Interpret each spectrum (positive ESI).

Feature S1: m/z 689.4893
142.086|4
185.165|9 <C10H21N2O+>
196.133|16 <C11H18NO2+>
213.160|19 <C11H21N2O2+>
214.163|2
227.175|2
326.244|100
327.247|18
328.249|2
439.328|40
440.331|10
552.411|9
553.414|3
Call: Likely formula C37H64N6O6 ([M+H]+, ion C37H65N6O6+). Retention 6.9 min.
Chance of each structure for C37H64N6O6 [M+H]+: CNC(C(=O)NC(C(=O)N(C)C(C(=O)N(C)C(C(=O)N(C)C(C(=O)NCCc1ccc(O)cc1)C(C)C)C(C)C)C(C)C)C(C)C)C(C)C: 8%; CNC(C(=O)NC(C(=O)N(C)C(C(=O)N(C)C(C(=O)N(C)C(C(=O)NCC(O)c1ccccc1)C(C)C)C(C)C)C(C)C)C(C)C)C(C)C: 7%; CNC(C(=O)NC(C(=O)N(C)C(C(=O)N(C)C(C(=O)N(C)C(C(=O)NCCc1ccccc1O)C(C)C)C(C)C)C(C)C)C(C)C)C(C)C (in silico): 5%; CNC(C(=O)NC(C(=O)N(C)C(C(=O)N(C)C(C(=O)N(C)C(C(=O)NCCc1cccc(O)c1)C(C)C)C(C)C)C(C)C)C(C)C)C(C)C (in silico): 3%; none of these: 77%

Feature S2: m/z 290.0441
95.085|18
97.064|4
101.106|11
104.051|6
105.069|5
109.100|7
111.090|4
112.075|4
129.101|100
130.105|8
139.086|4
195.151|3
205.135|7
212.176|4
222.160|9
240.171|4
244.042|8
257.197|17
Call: Best ion formula, uncertain: C14H12NO4S+. This scan alone may not settle the call. Some main peaks are unassigned, so the spectrum may be mixed. Retention 7.0 min.

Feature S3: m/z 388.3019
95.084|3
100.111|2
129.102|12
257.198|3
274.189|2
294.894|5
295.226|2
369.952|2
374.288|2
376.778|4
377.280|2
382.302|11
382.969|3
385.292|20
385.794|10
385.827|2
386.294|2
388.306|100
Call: Low-mass fragments fit 100.111 C6H14N+. No confident formula. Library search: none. Retention 7.0 min.

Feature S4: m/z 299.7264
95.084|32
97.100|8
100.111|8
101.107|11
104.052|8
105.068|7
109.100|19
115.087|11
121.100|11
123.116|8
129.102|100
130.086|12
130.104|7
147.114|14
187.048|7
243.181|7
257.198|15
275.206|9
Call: Low-mass fragments fit 97.100 C7H13+. No confident formula. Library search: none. Retention 7.0 min.

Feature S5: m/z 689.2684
116.070|16 <C5H10NO2+>
130.064|18 <C9H8N+>
138.055|20 <C7H8NO2+>
159.092|100 <C10H11N2+>
253.118|34
257.129|14
285.123|33
296.140|38
302.150|35
324.135|73
325.139|13
388.132|15
439.198|16
482.218|11
510.213|21
597.281|13
625.276|24
689.273|27 <precursor>
Call: Best ion formula, uncertain: C35H41N6O7S+. Retention 7.1 min.

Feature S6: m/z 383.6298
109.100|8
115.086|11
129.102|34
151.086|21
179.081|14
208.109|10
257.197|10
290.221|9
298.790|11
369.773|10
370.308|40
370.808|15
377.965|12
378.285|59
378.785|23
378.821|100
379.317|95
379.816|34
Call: Low-mass fragments fit 115.086 C5H11N2O+. No confident formula. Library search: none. Retention 7.2 min.

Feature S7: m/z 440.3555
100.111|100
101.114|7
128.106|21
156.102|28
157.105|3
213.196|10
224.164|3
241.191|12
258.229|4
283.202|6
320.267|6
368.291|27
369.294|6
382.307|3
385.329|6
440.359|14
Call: Low-mass fragments fit 100.111 C6H14N+. No confident formula. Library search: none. Retention 7.2 min.

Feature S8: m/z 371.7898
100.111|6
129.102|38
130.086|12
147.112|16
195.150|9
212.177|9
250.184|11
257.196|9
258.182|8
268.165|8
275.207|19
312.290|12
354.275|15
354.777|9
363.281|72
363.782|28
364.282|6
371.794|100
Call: Low-mass fragments fit 100.111 C6H14N+. No confident formula. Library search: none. Retention 7.2 min.

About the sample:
Species: Photorhabdus or Xenorhabdus
MS platform: impact
Preparation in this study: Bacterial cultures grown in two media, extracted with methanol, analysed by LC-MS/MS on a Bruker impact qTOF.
Method: Bruker impact qTOF LC-MS/MS
Extract: methanol
Material: bacterial culture extract
Dataset: PhotoXeno Thai screen
Keywords: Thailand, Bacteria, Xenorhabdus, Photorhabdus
